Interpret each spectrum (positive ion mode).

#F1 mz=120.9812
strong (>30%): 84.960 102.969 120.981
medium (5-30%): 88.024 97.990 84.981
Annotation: Likely inorganic or metal-containing ion. This scan alone may not settle the call. Elutes at 5.2 min.

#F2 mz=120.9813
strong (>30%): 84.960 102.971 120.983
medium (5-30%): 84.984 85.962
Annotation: Likely inorganic or metal-containing ion. This scan alone may not settle the call. Elutes at 5.3 min.

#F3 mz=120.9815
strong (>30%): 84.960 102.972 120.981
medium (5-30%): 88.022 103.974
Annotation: Likely inorganic or metal-containing ion. This scan alone may not settle the call. Elutes at 5.3 min.

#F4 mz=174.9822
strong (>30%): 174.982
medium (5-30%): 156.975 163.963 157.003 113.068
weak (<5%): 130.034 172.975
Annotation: Likely inorganic or metal-containing ion. This scan alone may not settle the call. Elutes at 4.8 min.

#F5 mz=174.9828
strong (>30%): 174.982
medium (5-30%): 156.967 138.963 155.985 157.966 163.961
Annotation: Likely inorganic or metal-containing ion. This scan alone may not settle the call. Elutes at 4.8 min.

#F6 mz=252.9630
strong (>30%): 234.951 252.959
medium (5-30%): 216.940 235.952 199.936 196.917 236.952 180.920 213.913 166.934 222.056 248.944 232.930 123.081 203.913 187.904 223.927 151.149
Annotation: Likely inorganic or metal-containing ion. This scan alone may not settle the call. Elutes at 5.0 min.

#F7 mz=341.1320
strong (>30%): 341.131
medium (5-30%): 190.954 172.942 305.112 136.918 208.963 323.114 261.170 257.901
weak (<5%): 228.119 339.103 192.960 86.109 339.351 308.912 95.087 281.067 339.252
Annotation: Mass differences fit 2 H2O to 305.112. Elutes at 5.5 min.

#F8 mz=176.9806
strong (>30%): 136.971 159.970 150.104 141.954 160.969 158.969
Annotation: Likely inorganic or metal-containing ion. This scan alone may not settle the call. Elutes at 5.1 min.

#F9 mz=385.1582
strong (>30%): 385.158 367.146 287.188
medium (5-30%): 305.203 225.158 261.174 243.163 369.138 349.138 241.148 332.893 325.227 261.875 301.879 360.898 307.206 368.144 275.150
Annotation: Mass differences fit H2O to 367.146, 2 H2O to 349.138, SO3 to 305.203. Ranked ion formulas (unconfirmed): C21H25N2O3S+ (63% of fragment height). Elutes at 5.8 min.

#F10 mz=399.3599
strong (>30%): 296.293 [C19H38NO+ loss of C4H9NO2] 399.361 [C23H47N2O3+ (precursor)]
medium (5-30%): 297.295 292.902 338.871 293.909 241.014 396.081 310.902 384.881 233.929 313.161 284.210 359.023
weak (<5%): 296.257 [C18H34NO2+ loss of C5H13NO] 301.910 360.359 226.894
Annotation: Ion formula probably C23H47N2O3+. Elutes at 5.9 min.
Chance of each structure for C23H46N2O3 [M+H]+: pendecamaine, CCCCCCCCCCCCCCCC(=O)NCCC[N+](C)(C)CC(=O)[O-], p=0.47; other, p=0.53

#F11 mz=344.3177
strong (>30%): 308.296 [C20H38NO+ loss of 2 H2O]
medium (5-30%): 326.309 [C20H40NO2+ loss of H2O] 344.318 [C20H42NO3+ (precursor)] 278.280 225.222 [C15H29O+ loss of C5H13NO2] 279.891 328.309 328.381 322.975 264.274 278.844 279.297 94.064 [C6H8N+] 281.120 242.250 [C15H32NO+ loss of C5H10O2] 280.304 310.312 261.874
Annotation: Ion C20H42NO3+, likely [M+H]+ of C20H41NO3; structure open. Elutes at 5.4 min.

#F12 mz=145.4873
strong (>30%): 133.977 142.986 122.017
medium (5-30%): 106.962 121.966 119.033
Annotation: Likely inorganic or metal-containing ion. Elutes at 5.0 min.

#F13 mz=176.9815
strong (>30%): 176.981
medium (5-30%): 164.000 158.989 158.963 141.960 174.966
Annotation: Likely inorganic or metal-containing ion. This scan alone may not settle the call. Elutes at 5.5 min.

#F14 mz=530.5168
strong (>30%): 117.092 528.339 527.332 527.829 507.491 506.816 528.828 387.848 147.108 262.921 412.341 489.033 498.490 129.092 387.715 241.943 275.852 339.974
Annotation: Mass differences fit CH4O to 498.490. Elutes at 5.6 min.

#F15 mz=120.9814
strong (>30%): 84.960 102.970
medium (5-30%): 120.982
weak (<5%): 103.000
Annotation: Likely inorganic or metal-containing ion. This scan alone may not settle the call. Elutes at 4.9 min.

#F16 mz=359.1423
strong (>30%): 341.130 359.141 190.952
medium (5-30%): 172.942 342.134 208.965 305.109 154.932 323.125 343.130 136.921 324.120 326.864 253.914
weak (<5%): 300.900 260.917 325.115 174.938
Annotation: Mass differences fit H2O to 341.130, 3 H2O to 305.109. Elutes at 5.4 min.

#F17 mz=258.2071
strong (>30%): 76.040 [C2H6NO2+ loss of C12H22O] 258.206 [C14H28NO3+ (precursor)] 183.176 [C12H23O+ loss of C2H5NO2]
medium (5-30%): 95.085 [C7H11+ loss of C7H17NO3] 240.197 [C14H26NO2+ loss of H2O] 76.062 184.178
weak (<5%): 85.102 [C6H13+ loss of C8H15NO3]
Annotation: Likely N-Lauroylglycine, CCCCCCCCCCCC(=O)NCC(=O)O or a close isomer (C14H27NO3, [M+H]+). Elutes at 5.4 min.
Chance of each structure for C14H27NO3 [M+H]+: N-Lauroylglycine, CCCCCCCCCCCC(=O)NCC(=O)O, p=0.89; other, p=0.11

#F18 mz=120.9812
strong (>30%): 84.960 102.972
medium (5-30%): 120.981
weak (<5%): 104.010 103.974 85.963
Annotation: Likely inorganic or metal-containing ion. This scan alone may not settle the call. Elutes at 4.8 min.

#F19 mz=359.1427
strong (>30%): 341.132 [C19H21N2O2S+ loss of H2O] 359.142 [C19H23N2O3S+ (precursor)]
medium (5-30%): 172.941 342.130 323.119 [C19H19N2OS+ loss of 2 H2O] 190.951 253.920 208.960 337.390 305.288 331.179 348.899 287.832 303.903 343.131 271.928 226.150 154.017
Annotation: Ion formula probably C19H23N2O3S+. Elutes at 5.5 min.

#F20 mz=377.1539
strong (>30%): 359.140 [C22H19N2O3+ loss of H2O] 341.133 [C22H17N2O2+ loss of 2 H2O] 323.121 [C22H15N2O+ loss of 3 H2O]
medium (5-30%): 297.899 314.878 305.111 [C22H13N2+ loss of H8O4] 190.959 120.927 103.076 [C5H11O2+] 368.871 155.936 363.110 324.694 330.885 375.160 338.910 261.106 172.943
Annotation: Ion formula probably C22H21N2O4+. This scan alone may not settle the call. Elutes at 5.5 min.
Chance of each structure for C22H20N2O4 [M+H]+: 2,5-bis(4-methylanilino)terephthalic acid, Cc1ccc(Nc2cc(C(=O)O)c(Nc3ccc(C)cc3)cc2C(=O)O)cc1, p=0.24; 2,5-bis(2-methylanilino)terephthalic acid, Cc1ccccc1Nc1cc(C(=O)O)c(Nc2ccccc2C)cc1C(=O)O, p=0.06; other, p=0.70

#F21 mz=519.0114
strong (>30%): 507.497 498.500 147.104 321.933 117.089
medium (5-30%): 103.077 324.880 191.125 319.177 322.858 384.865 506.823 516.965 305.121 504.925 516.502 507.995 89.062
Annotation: Unassigned. Elutes at 5.6 min.

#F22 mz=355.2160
strong (>30%): 107.071 [C4H11O3+]
medium (5-30%): 308.906 338.894 254.873 215.880 275.259 [C16H35O3+ loss of SO3] 267.917 276.258 287.837 341.680 336.851 272.891 187.034 240.051 167.997 243.868 99.121
weak (<5%): 280.850
Annotation: Tentatively 2-(2-dodecoxyethoxy)ethyl hydrogen sulfate, CCCCCCCCCCCCOCCOCCOS(=O)(=O)O or a related isomer (C16H34O6S, [M+H]+). This scan alone may not settle the call. Elutes at 6.0 min.
Chance of each structure for C16H34O6S [M+H]+: 2-(2-dodecoxyethoxy)ethyl hydrogen sulfate, CCCCCCCCCCCCOCCOCCOS(=O)(=O)O, p=0.68; other, p=0.32

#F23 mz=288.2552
strong (>30%): 226.217 [C14H28NO+ loss of C2H6O2]
medium (5-30%): 288.254 [C16H34NO3+ (precursor)] 106.085 [C4H12NO2+ loss of C12H22O] 184.135 224.997 228.224 266.895 204.087 111.040 245.167 230.933 200.143 286.267 227.213 109.099 [C8H13+ loss of C8H21NO3] 123.115 276.913 157.110
Annotation: Ion formula probably C16H34NO3+. Elutes at 5.4 min.
Chance of each structure for C16H33NO3 [M+H]+: N-[2-(2-hydroxyethoxy)ethyl]dodecanamide, CCCCCCCCCCCC(=O)NCCOCCO, p=0.18; Lauryl diethanolamide, CCCCCCCCCCCC(=O)N(CCO)CCO, p=0.06; 11-(2-hydroxyethoxy)-N-propylundecanamide, CCCNC(=O)CCCCCCCCCCOCCO, p=0.04; other, p=0.72

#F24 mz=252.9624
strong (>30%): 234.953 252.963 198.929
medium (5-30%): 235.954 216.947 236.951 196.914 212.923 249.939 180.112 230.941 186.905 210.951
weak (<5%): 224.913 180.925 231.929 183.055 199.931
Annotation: Likely inorganic or metal-containing ion. Elutes at 5.0 min.

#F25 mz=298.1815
strong (>30%): 110.061 [C6H8NO+ loss of C13H16O] 298.181 [C19H24NO2+ (precursor)] 161.133 [C12H17+ loss of C7H7NO2]
medium (5-30%): 278.905 81.073 277.177 276.945
weak (<5%): 202.012
Annotation: Tentatively ibuprofen piconol, CC(C)Cc1ccc(C(C)C(=O)OCc2ccccn2)cc1 (C19H23NO2, [M+H]+). Class: Prenol lipids. Elutes at 6.0 min.
Chance of each structure for C19H23NO2 [M+H]+: ibuprofen piconol, CC(C)Cc1ccc(C(C)C(=O)OCc2ccccn2)cc1, p=0.66; other, p=0.34

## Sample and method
Sample origin: Homo sapiens
Mass spectrometer: maXis
Method: C18 reverse phase, ESI positive, maXis
Clinical group: healthy
Material: facial skin swab
Extract: ethanol-water 1:1
Study: Shiseido skin samples
Keywords: skin, beauty products
Repository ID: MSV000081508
